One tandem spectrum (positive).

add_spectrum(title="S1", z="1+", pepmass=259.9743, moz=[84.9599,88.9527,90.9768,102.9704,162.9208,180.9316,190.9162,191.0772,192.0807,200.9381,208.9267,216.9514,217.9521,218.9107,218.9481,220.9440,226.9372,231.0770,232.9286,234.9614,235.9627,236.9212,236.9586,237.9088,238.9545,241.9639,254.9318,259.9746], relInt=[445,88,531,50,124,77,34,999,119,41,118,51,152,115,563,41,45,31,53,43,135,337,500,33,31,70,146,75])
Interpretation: Reads as inorganic or metal-containing ion. Estimated probability 0.65. Eluted at 0.6 min.

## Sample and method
Organism or sample type: Rattus norvegicus
Acquired on: Q Exactive
Sex: male
Study: Nicotine Feeding Response Metabolomics
